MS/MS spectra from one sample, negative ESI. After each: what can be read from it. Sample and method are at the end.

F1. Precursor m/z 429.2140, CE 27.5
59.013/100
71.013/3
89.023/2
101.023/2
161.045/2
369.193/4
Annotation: Formula candidates: C22H29N4O5-, score 0.53. The first would be C22H30N4O5 as [M-H]-.

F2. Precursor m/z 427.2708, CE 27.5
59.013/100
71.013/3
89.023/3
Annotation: Formula candidates: C24H35N4O3-, score 0.49.

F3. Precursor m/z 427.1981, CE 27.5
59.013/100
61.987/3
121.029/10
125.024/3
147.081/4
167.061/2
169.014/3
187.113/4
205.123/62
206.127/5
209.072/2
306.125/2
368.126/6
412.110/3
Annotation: Formula candidates: C22H27N4O5-, score 0.47.

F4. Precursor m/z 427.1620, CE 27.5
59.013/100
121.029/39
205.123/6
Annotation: Formula candidates: C21H23N4O6-, score 0.42.

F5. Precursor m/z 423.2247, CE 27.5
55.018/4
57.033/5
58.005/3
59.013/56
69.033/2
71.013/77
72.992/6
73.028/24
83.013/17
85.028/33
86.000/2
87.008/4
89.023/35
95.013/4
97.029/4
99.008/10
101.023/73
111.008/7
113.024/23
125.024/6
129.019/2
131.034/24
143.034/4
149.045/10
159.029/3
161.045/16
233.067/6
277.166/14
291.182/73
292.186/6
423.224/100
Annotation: Losses from the precursor: C5H8O4 to 291.182, C6H10O4 to 277.166. Formula candidates: C20H31N4O6-, score 0.09.

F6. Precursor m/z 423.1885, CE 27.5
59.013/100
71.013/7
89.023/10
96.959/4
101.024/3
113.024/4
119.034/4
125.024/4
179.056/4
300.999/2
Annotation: Formula candidates: C19H27N4O7-, score 0.27.

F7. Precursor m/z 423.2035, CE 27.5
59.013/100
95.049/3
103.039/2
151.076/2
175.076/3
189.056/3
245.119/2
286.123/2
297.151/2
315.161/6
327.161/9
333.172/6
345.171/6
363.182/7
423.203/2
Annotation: Formula candidates: C23H27N4O4-, score 0.69. The first would be C23H28N4O4 as [M-H]-. Under C23H27N4O4-: assigned ions: 363.182 C21H23N4O2-, 345.171 C21H21N4O-, 333.172 C20H21N4O-.

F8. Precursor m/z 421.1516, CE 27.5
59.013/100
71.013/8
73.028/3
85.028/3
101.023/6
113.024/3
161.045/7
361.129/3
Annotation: Formula candidates: C22H21N4O5-, score 0.48.

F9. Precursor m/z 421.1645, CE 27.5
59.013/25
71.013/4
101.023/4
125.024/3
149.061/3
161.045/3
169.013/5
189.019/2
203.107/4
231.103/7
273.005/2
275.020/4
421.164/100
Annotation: Formula candidates: C19H26N4O5P-, score 0.10.

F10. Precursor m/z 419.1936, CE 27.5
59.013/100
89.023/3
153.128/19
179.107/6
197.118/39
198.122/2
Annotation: Formula candidates: C20H27N4O6-, score 0.23.

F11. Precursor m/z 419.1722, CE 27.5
59.013/8
72.992/3
109.029/7 C6H5O2-
123.044/4 C7H7O2-
124.016/5
125.024/15 C6H5O3-
137.024/7 C7H5O3-
139.039/5 C7H7O3-
145.029/4 C9H5O2-
147.066/15 C6H11O4-
151.039/4 C8H7O3-
175.040/4 C10H7O3-
203.072/4 C12H11O3-
205.051/3 C11H9O4-
221.082/4 C12H13O4-
245.082/5 C14H13O4-
271.062/5 C15H11O5-
281.047/4
289.073/25 C15H13O6-
298.049/4
312.064/4
313.072/16
327.088/13
329.068/8
333.008/15
343.083/11
344.090/15 C18H16O7-•
358.106/33 C19H18O7-•
359.114/51 C19H19O7-
360.118/6
373.130/51 C20H21O7-
374.132/6
389.125/14 C20H21O8-
404.149/52 C21H24O8-•
405.150/5
419.173/100 precursor
Annotation: [M-H]- of C22H28O8; probably Lyoniresinol, COc1cc(C2c3c(cc(OC)c(O)c3OC)CC(CO)C2CO)cc(OC)c1O or a near isomer. Estimated probability 0.85.
Chance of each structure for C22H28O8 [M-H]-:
  Lyoniresinol, COc1cc(C2c3c(cc(OC)c(O)c3OC)CC(CO)C2CO)cc(OC)c1O, p=0.45
  COc1cc(C2c3c(cc(OC)c(O)c3OC)CC(OC)C2OC)cc(OC)c1O, p=0.03
  something else, p=0.52

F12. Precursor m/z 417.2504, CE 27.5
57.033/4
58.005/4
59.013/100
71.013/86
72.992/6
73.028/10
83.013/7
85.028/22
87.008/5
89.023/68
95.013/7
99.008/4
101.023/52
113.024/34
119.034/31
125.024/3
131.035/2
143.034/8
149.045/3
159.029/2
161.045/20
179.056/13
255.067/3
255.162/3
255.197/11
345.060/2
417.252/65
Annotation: Losses from the precursor: C6H10O5 to 255.197. Formula candidates: C22H33N4O4-, score 0.34.

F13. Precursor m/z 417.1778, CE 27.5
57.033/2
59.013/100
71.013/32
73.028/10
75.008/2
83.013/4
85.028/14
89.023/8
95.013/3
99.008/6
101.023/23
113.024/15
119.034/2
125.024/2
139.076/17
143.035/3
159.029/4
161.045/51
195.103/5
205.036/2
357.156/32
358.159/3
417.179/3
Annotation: Best ion formula, uncertain: C19H29O10-. This spectrum alone may not be enough to confirm it.

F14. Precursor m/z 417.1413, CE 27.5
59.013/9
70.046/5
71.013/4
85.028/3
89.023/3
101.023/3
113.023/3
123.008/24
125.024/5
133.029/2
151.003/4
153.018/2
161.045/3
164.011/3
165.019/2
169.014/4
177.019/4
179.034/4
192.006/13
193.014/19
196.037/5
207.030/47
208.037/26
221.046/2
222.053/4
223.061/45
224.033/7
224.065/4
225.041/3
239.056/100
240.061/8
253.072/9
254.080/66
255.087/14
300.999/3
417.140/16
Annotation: Formula candidates: C19H21N4O7-, score 0.41.

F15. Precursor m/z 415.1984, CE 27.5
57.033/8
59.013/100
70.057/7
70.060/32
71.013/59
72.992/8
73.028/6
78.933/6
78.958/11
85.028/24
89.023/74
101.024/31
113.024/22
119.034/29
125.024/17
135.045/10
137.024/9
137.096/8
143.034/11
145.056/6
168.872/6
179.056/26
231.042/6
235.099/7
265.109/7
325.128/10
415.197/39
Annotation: Formula candidates: C21H27N4O5-, score 0.15.

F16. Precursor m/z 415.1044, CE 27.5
136.016/2
163.003/16
189.019/5
190.998/100
192.006/77
193.011/4
194.058/2
206.022/50 C10H6O5-•
207.030/43 C10H7O5-
208.033/2
209.082/16 C11H13O4-
415.105/22 precursor
Annotation: Tentatively Cleomiscosin C, COc1cc(C2Oc3c(OC)cc4ccc(=O)oc4c3OC2CO)cc(OC)c1O or a related isomer (C21H20O9, [M-H]-). Estimated probability 0.51.
Chance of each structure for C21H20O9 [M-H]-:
  Cleomiscosin C, COc1cc(C2Oc3c(OC)cc4ccc(=O)oc4c3OC2CO)cc(OC)c1O, p=0.08
  Aleuritin, COc1cc(C2Oc3c(OC)cc4oc(=O)ccc4c3OC2CO)cc(OC)c1O, p=0.03
  something else, p=0.89

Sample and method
Source given for the study: Vernicia fordii
MS platform: Q Exactive
Study: Reference metabolome of Vernicia fordii, several tissues, redundant spectra removed
